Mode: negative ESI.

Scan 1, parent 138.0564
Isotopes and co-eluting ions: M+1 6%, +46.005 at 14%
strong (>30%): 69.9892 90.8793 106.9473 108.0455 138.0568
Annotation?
Ion formula probably C7H8NO2-. Some main peaks are unassigned, so the spectrum may be mixed. tR 1.7 min. Energy setting: 30.

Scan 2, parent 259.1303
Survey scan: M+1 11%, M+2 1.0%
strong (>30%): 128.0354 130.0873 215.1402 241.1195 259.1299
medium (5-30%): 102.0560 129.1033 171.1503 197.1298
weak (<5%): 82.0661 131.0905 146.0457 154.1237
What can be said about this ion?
[M-H]- of C11H20N2O5; a weak lead is Leu-Glu, CC(C)CC(N)C(=O)NC(CCC(=O)O)C(=O)O or something close to it. Likely class: Carboxylic acids and derivatives. Estimated probability 0.69. tR 1.7 min. Energy setting: 30.
Possible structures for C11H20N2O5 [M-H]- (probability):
Leu-Glu, CC(C)CC(N)C(=O)NC(CCC(=O)O)C(=O)O 10%
Isoleucylglutamate, CCC(C)C(N)C(=O)NC(CCC(=O)O)C(=O)O 7%
other 83%
Annotated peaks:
259.1299: C11H19N2O5- (precursor)
241.1195: C11H17N2O4-
215.1402: C10H19N2O3-
197.1298: C10H17N2O2-
171.1503: C9H19N2O-
154.1237: C9H16NO-
130.0873: C6H12NO2-
129.1033: C6H13N2O-
128.0354: C5H6NO3-
102.0560: C4H8NO2-

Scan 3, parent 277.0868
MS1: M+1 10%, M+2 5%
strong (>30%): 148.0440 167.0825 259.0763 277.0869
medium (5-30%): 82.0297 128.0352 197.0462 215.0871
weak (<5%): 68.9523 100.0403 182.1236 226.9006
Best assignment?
Likely gamma-Glutamylmethionine, CSCCC(NC(=O)CCC(N)C(=O)O)C(=O)O or a close isomer (C10H18N2O5S, [M-H]-). Likely class: Carboxylic acids and derivatives. Estimated probability 0.80. tR 1.8 min. Energy setting: 30.
Possible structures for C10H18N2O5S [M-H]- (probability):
Glu-Met, CSCCC(NC(=O)C(N)CCC(=O)O)C(=O)O 30%
gamma-Glutamylmethionine, CSCCC(NC(=O)CCC(N)C(=O)O)C(=O)O 24%
other 46%
Annotated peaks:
277.0869: C10H17N2O5S- (precursor)
259.0763: C10H15N2O4S-
215.0871: C9H15N2O2S-
197.0462: C9H9O5-
167.0825: C8H11N2O2-
148.0440: C5H10NO2S-
128.0352: C5H6NO3-
100.0403: C4H6NO2-
82.0297: C4H4NO-

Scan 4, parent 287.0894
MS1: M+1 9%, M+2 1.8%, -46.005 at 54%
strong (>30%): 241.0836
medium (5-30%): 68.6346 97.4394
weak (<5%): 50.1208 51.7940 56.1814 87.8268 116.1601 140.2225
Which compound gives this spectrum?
Composition C11H15N2O7-; not identified further. This scan alone may not settle the call. Estimated probability 0.92. tR 2.2 min. Energy setting: 30.
Annotated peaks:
241.0836: C10H13N2O5-

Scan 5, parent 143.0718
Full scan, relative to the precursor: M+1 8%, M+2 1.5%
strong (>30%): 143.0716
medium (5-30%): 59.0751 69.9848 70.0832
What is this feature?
Ion formula probably C7H11O3-. tR 2.3 min. Energy setting: 30.

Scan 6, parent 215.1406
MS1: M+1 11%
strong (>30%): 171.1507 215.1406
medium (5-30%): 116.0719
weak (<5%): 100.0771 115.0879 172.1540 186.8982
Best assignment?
Likely Valylvaline, CC(C)C(N)C(=O)NC(C(=O)O)C(C)C or a close isomer (C10H20N2O3, [M-H]-). Likely class: Carboxylic acids and derivatives. Estimated probability 0.75. tR 2.3 min. Energy setting: 30.
Possible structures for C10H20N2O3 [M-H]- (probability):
Valylvaline, CC(C)C(N)C(=O)NC(C(=O)O)C(C)C 75%
other 25%
Annotated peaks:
215.1406: C10H19N2O3- (precursor)
171.1507: C9H19N2O-
116.0719: C5H10NO2-
100.0771: C5H10NO-

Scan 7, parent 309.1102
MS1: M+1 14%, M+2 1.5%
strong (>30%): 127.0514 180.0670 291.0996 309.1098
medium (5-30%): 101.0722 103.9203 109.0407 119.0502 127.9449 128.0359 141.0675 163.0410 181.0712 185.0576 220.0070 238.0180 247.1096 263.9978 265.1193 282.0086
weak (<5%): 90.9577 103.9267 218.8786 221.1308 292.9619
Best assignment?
Likely alpha-Glutamyl-Tyrosine, NC(CCC(=O)O)C(=O)NC(Cc1ccc(O)cc1)C(=O)O or a close isomer (C14H18N2O6, [M-H]-). Likely class: Carboxylic acids and derivatives. Estimated probability 0.74. tR 2.4 min. Energy setting: 30.
Possible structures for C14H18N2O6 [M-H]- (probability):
alpha-Glutamyl-Tyrosine, NC(CCC(=O)O)C(=O)NC(Cc1ccc(O)cc1)C(=O)O 74%
other 26%
Annotated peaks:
309.1098: C14H17N2O6- (precursor)
291.0996: C14H15N2O5-
265.1193: C13H17N2O4-
247.1096: C13H15N2O3-
221.1308: C12H17N2O2-
185.0576: C7H9N2O4-
180.0670: C9H10NO3-
163.0410: C9H7O3-
141.0675: C6H9N2O2-
128.0359: C5H6NO3-
127.0514: C5H7N2O2-
119.0502: C8H7O-
109.0407: C5H5N2O-
101.0722: C4H9N2O-

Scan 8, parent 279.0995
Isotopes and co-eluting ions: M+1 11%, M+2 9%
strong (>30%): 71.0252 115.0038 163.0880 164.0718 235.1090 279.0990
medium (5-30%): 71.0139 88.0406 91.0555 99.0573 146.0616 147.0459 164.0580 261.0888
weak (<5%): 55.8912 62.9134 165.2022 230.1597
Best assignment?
Likely H-phe-asp-oh, NC(Cc1ccccc1)C(=O)NC(CC(=O)O)C(=O)O or a close isomer (C13H16N2O5, [M-H]-). Likely class: Carboxylic acids and derivatives. Estimated probability 0.74. tR 2.4 min. Energy setting: 30.
Possible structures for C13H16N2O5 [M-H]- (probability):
H-phe-asp-oh, NC(Cc1ccccc1)C(=O)NC(CC(=O)O)C(=O)O 74%
other 26%
Annotated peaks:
279.0990: C13H15N2O5- (precursor)
261.0888: C13H13N2O4-
235.1090: C12H15N2O3-
164.0718: C9H10NO2-
163.0880: C9H11N2O-
147.0459: C9H7O2-
146.0616: C9H8NO-
115.0038: C4H3O4-
99.0573: C4H7N2O-
91.0555: C7H7-
88.0406: C3H6NO2-
71.0252: C2H3N2O-
71.0139: C3H3O2-

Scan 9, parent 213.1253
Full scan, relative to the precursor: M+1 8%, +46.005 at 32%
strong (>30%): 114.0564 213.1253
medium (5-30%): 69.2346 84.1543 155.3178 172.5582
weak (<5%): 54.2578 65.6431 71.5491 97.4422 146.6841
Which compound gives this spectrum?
Likely formula C10H18N2O3 ([M-H]-, ion C10H17N2O3-). This scan alone may not settle the call. Estimated probability 0.83. tR 2.7 min. Energy setting: 30.
Annotated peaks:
213.1253: C10H17N2O3- (precursor)
114.0564: C5H8NO2-

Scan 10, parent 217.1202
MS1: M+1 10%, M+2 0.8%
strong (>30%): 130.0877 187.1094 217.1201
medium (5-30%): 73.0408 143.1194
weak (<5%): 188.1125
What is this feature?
Likely Serylleucine, CC(C)CC(NC(=O)C(N)CO)C(=O)O or a close isomer (C9H18N2O4, [M-H]-). Estimated probability 0.72. tR 2.8 min. Energy setting: 30.
Possible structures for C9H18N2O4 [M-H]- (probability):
Serylleucine, CC(C)CC(NC(=O)C(N)CO)C(=O)O 34%
Ser-Ile, CCC(C)C(NC(=O)C(N)CO)C(=O)O 12%
other 54%
Annotated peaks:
217.1201: C9H17N2O4- (precursor)
187.1094: C8H15N2O3-
143.1194: C7H15N2O-
130.0877: C6H12NO2-
73.0408: C2H5N2O-

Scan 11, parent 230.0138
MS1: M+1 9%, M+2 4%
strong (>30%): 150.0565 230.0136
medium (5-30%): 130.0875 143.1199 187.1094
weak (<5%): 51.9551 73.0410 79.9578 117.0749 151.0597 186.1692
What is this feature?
[M-H]- of C8H9NO5S; a weak lead is Paracetamol sulfate, CC(=O)Nc1ccc(OS(=O)(=O)O)cc1 or something close to it. Estimated probability 0.60. tR 3.0 min. Energy setting: 30.
Possible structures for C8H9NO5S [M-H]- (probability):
Paracetamol sulfate, CC(=O)Nc1ccc(OS(=O)(=O)O)cc1 39%
other 61%
Annotated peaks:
230.0136: C8H8NO5S- (precursor)
150.0565: C8H8NO2-

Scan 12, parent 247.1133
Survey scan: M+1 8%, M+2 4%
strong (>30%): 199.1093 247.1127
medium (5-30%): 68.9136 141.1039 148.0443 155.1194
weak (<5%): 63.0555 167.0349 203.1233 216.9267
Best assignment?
Likely CSCCC(NC(=O)C(N)C(C)C)C(=O)O or a close isomer (C10H20N2O3S, [M-H]-). Likely class: Carboxylic acids and derivatives. Estimated probability 0.82. tR 3.1 min. Energy setting: 30.
Possible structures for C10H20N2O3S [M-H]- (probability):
CSCCC(NC(=O)C(N)C(C)C)C(=O)O 82%
other 18%
Annotated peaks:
247.1127: C10H19N2O3S- (precursor)
203.1233: C9H19N2OS-
199.1093: C9H15N2O3-
155.1194: C8H15N2O-
148.0443: C5H10NO2S-
141.1039: C7H13N2O-

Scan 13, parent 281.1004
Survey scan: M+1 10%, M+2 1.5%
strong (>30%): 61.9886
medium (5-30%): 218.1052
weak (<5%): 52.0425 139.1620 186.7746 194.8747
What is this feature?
Composition C9H17N2O8-; not identified further. This scan alone may not settle the call. Estimated probability 0.94. tR 3.3 min. Energy setting: 30.

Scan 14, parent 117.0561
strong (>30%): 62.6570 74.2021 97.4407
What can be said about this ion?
Composition C5H9O3-; not identified further. This scan alone may not settle the call. Some main peaks are unassigned, so the spectrum may be mixed. The spectrum may be mixed. tR 3.3 min. Energy setting: 30.

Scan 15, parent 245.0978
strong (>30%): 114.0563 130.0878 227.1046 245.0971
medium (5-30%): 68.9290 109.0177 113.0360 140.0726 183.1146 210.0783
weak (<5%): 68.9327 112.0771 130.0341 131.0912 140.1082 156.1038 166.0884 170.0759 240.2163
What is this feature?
No confident match or formula. The spectrum may be mixed. tR 3.7 min. Energy setting: 30.

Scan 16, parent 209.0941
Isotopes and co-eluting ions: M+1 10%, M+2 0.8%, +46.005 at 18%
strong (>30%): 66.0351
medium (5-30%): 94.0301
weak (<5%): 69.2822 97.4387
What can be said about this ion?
Likely formula C10H14N2O3 ([M-H]-, ion C10H13N2O3-). Estimated probability 0.97. tR 3.7 min. Energy setting: 30.
Possible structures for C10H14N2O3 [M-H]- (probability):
3-methyl-2-(1H-pyrrole-2-carbonylamino)butanoic acid, CC(C)C(NC(=O)c1ccc[nH]1)C(=O)O 28%
1-(6-hydroxy-3-pyridyl)-4-(methylamino)butan-1-one, CNCCCC(=O)c1ccc(O)nc1O 5%
CC(C)C(N)C(=O)n1cccc1C(=O)O (in silico) 3%
other 64%
Annotated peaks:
94.0301: C5H4NO-
66.0351: C4H4N-

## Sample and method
Instrument: Thermo Scientific Q Exactive Plus
